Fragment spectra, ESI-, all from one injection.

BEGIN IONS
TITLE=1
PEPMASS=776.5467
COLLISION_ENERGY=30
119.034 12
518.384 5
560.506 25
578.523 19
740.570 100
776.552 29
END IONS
Probably HexCer 36:2;O3, C42H79NO9, as [M+Cl]-. Estimated probability 0.84. RT 8.4 min.
Assigned peaks: 119.034 C4H7O4- | 560.506 C36H66NO3- | 740.570 C42H78NO9- (HCl lost) | 776.552 C42H79ClNO9- (precursor)

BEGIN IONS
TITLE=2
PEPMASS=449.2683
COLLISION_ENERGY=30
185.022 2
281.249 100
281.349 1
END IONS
[M-H]- of C22H43O7P; a weak lead is CCCCCCCCC=CCCCCCCCC(=O)OCC(O)COP(=O)(O)OC or something close to it. Class: Glycerophospholipids. Estimated probability 0.51. RT 8.7 min.
Structure candidates for C22H43O7P [M-H]-, most likely first: CCCCCCCCC=CCCCCCCCC(=O)OCC(O)COP(=O)(O)OC 34% | CCCCCCCCC=CCCCCCCCC(=O)OC(CO)COP(=O)(O)OC 19% | (2-methoxy-3-phosphonooxypropyl) (Z)-octadec-9-enoate, CCCCCCCCC=CCCCCCCCC(=O)OCC(COP(=O)(O)O)OC 4% | something else 43%
Assigned peaks: 281.249 C18H33O2-

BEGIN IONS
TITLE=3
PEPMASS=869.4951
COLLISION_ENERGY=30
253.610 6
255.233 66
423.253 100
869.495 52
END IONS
Tentatively the lipid PI 34:2 (C43H79O13P, [M+Cl]-). Another ion of the same compound would help confirm this. Estimated probability 0.52. RT 8.4 min.
Assigned peaks: 255.233 C16H31O2- | 423.253 C27H35O4- | 869.495 C43H79ClO13P- (precursor)

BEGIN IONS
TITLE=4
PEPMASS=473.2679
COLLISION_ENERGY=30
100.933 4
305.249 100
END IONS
Best ion formula, uncertain: C22H43NaO7P-. Another ion of the same compound would help confirm this. Estimated probability 0.69. RT 8.4 min.
Assigned peaks: 305.249 C20H33O2-

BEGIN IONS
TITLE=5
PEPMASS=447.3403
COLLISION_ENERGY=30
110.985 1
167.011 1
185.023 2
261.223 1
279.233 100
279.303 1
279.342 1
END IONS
Formula candidates: C28H48O2P- (score 0.15, explains 64%). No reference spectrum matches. The spectrum may be mixed. RT 8.0 min.

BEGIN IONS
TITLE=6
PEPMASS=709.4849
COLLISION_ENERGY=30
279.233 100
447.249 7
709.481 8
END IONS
Likely formula C40H71O8P ([M-H]-, ion C40H70O8P-). Class: Glycerophospholipids. Estimated probability 0.98. RT 8.2 min.
Structure candidates for C40H71O8P [M-H]-, most likely first: CCC=CCC=CCC=CCCCCCCCC(=O)OC(COC(=O)CCCCCCCC=CCCCCCCCC)COP(=O)(O)OC 25% | CCC=CCC=CCC=CCCCCCCCCCC(=O)OC(COC(=O)CCCCCCCC=CCCCCCC)COP(=O)(O)OC 7% | CCCCC=CCC=CCCCCCCCC(=O)OCC(COP(=O)(O)OCC)OC(=O)CCCCCCCC=CCC=CCCCCC 6% | CCCC=CCC=CCCCCCCCC(=O)OCC(COP(=O)(O)OCCC)OC(=O)CCCCCCCC=CCC=CCCCCC 4% | something else 58%
Assigned peaks: 279.233 C18H31O2- | 447.249 C22H40O7P- | 709.481 C40H70O8P- (precursor)

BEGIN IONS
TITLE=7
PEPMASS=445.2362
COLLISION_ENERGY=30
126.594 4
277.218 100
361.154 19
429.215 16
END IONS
Best ion formula, uncertain: C20H39NaO7P-. Another ion of the same compound would help confirm this. Estimated probability 0.57. The spectrum may be mixed. RT 8.0 min.
Assigned peaks: 277.218 C18H29O2-

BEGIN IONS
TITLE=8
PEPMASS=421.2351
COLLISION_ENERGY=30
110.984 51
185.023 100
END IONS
Likely formula C20H39O7P ([M-H]-, ion C20H38O7P-). Estimated probability 0.83. RT 8.8 min.
Structure candidates for C20H39O7P [M-H]-, most likely first: CCCCCCC=CCCCCCCCC(=O)OCC(O)COP(=O)(O)OC (in silico) 14% | something else 86%
Assigned peaks: 110.984 CH4O4P- | 185.023 C4H10O6P-

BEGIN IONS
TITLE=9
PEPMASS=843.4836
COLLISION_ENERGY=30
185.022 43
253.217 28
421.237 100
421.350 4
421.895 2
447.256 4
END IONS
Best ion formula, uncertain: C40H77O14P2-. Class: Glycerophospholipids. Another ion of the same compound would help confirm this. Estimated probability 0.88. RT 8.1 min.
Assigned peaks: 185.022 C4H10O6P- | 253.217 C16H29O2-

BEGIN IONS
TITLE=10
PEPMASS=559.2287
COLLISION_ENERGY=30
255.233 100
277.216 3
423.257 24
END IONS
Best ion formula, uncertain: C24H39F3O9P-. Another ion of the same compound would help confirm this. Estimated probability 0.64. RT 8.4 min.
Assigned peaks: 255.233 C16H31O2- | 423.257 C21H37F2O6-

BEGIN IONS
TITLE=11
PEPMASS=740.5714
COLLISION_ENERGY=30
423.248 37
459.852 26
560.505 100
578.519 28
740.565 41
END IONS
Probably HexCer 36:2;O3, C42H79NO9, as [M-H]-. Estimated probability 0.81. RT 8.5 min.
Assigned peaks: 560.505 C36H66NO3- | 740.565 C42H78NO9- (precursor)

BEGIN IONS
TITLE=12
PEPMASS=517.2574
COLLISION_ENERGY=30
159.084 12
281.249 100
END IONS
Likely formula C22H43O7P ([M-H+HCOONa]-, ion C23H43NaO9P-). Class: Glycerophospholipids. Another ion of the same compound would help confirm this. Estimated probability 0.88. RT 8.6 min.
Assigned peaks: 281.249 C18H33O2-

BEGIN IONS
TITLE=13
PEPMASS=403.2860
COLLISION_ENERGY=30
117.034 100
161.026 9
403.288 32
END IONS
Likely formula C25H40O4 ([M-H]-, ion C25H39O4-). Estimated probability 0.98. RT 8.2 min.
Structure candidates for C25H40O4 [M-H]-, most likely first: bis(2-ethylhexyl) 2-phenylpropanedioate, CCCCC(CC)COC(=O)C(C(=O)OCC(CC)CCCC)c1ccccc1 16% | hexadecyl 3-(3,4-dihydroxyphenyl)prop-2-enoate, CCCCCCCCCCCCCCCCOC(=O)C=Cc1ccc(O)c(O)c1 11% | bis(2-ethylhexyl) cyclohepta-1,3,6-triene-1,2-dicarboxylate, CCCCC(CC)COC(=O)C1=C(C(=O)OCC(CC)CCCC)C=CCC=C1 4% | something else 69%
Assigned peaks: 117.034 C8H5O- | 403.288 C25H39O4- (precursor)

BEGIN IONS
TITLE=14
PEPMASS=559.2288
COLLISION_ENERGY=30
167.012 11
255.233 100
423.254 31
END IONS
Best ion formula, uncertain: C24H39F3O9P-. Another ion of the same compound would help confirm this. Estimated probability 0.60. RT 8.6 min.
Assigned peaks: 255.233 C16H31O2- | 423.254 C21H37F2O6-

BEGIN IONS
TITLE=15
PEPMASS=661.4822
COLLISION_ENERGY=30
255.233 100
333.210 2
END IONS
Likely formula C36H71O8P ([M-H]-, ion C36H70O8P-). Class: Glycerophospholipids. This scan alone may not settle the call. Estimated probability 0.81. RT 8.5 min.
Assigned peaks: 255.233 C16H31O2-

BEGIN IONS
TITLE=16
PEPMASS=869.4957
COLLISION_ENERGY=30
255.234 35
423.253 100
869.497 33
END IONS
Probably PI 34:2, C43H79O13P, as [M+Cl]-. Another ion of the same compound would help confirm this. Estimated probability 0.75. RT 8.6 min.

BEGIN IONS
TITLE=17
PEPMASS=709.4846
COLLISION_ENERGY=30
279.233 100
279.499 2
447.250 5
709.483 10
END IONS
Likely formula C40H71O8P ([M-H]-, ion C40H70O8P-). Class: Glycerophospholipids. Estimated probability 0.98. RT 8.4 min.
Structure candidates for C40H71O8P [M-H]-, most likely first: CCC=CCC=CCC=CCCCCCCCC(=O)OC(COC(=O)CCCCCCCC=CCCCCCCCC)COP(=O)(O)OC 25% | CCC=CCC=CCC=CCCCCCCCCCC(=O)OC(COC(=O)CCCCCCCC=CCCCCCC)COP(=O)(O)OC 7% | CCCCC=CCC=CCCCCCCCC(=O)OCC(COP(=O)(O)OCC)OC(=O)CCCCCCCC=CCC=CCCCCC 6% | CCCC=CCC=CCCCCCCCC(=O)OCC(COP(=O)(O)OCCC)OC(=O)CCCCCCCC=CCC=CCCCCC 4% | something else 58%
Assigned peaks: 279.233 C18H31O2- | 447.250 C22H40O7P- | 709.483 C40H70O8P- (precursor)

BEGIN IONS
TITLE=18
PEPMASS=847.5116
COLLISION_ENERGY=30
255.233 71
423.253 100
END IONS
The ion is C40H81O14P2-. Another ion of the same compound would help confirm this. Estimated probability 0.95. RT 8.4 min.
Assigned peaks: 255.233 C16H31O2- | 423.253 C27H35O4-

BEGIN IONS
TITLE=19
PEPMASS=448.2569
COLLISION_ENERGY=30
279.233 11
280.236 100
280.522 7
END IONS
Best ion formula, uncertain: C22H40O7P-. The selected precursor is its M+1 isotope peak. RT 8.6 min.

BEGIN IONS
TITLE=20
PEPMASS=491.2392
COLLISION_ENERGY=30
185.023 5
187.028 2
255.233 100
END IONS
Likely formula C20H41O7P ([M-H+HCOONa]-, ion C21H41NaO9P-). Another ion of the same compound would help confirm this. Estimated probability 0.85. RT 8.3 min.
Assigned peaks: 255.233 C16H31O2-

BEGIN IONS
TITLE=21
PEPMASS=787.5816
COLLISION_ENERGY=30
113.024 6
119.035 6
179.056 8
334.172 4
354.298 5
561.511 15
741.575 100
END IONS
The ion is C43H80NO11-. Class: Sphingolipids. The selected precursor is its M+1 isotope peak. Estimated probability 0.95. RT 8.6 min.

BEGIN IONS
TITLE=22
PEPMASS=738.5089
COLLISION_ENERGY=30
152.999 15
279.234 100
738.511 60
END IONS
Likely formula C41H74NO8P ([M-H]-, ion C41H73NO8P-). Class: Glycerophospholipids. Estimated probability 1.00. RT 8.5 min.
Structure candidates for C41H74NO8P [M-H]-, most likely first: LNAPE 18:2/N-18:2, CCCCCC=CCC=CCCCCCCCC(=O)NCCOP(=O)(O)OCC(O)COC(=O)CCCCCCCC=CCC=CCCCCC 30% | something else 70%
Assigned peaks: 279.234 C18H31O2- | 738.511 C41H73NO8P- (precursor)

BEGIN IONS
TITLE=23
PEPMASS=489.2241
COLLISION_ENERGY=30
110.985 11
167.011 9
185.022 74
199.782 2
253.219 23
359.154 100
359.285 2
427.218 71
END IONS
Best ion formula, uncertain: C21H39NaO9P-. Another ion of the same compound would help confirm this. Much of the strong signal is not assigned to this ion. RT 8.1 min.

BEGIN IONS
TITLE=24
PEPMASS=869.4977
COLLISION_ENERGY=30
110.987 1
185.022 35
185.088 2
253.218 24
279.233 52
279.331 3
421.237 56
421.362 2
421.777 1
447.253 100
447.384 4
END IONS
Best ion formula, uncertain: C43H79ClO13P-. Another ion of the same compound would help confirm this. Estimated probability 0.64. RT 8.1 min.
Assigned peaks: 253.218 C16H29O2- | 279.233 C18H31O2-

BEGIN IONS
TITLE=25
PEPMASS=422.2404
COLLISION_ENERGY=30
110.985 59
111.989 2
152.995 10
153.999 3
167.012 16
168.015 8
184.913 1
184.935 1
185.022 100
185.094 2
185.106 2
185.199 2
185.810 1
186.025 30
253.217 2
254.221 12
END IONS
Likely formula C20H39O7P ([M-H]-, ion C20H38O7P-). Class: Glycerophospholipids. The selected precursor is its M+1 isotope peak. Estimated probability 0.86. RT 8.3 min.

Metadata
Organism or sample type: Ipomoea batatas
Acquired on: Shimadzu LCMS-9030
Sample: method: reversed-phase C18, negative mode, Shimadzu LCMS-9030 qTOF; strain: Bellevue; material: leaves; extract: 80% methanol; chromatography: Reversed phase; Shim pack Velox C18 (100 x 2.1 mm, 2.7 um)
Title: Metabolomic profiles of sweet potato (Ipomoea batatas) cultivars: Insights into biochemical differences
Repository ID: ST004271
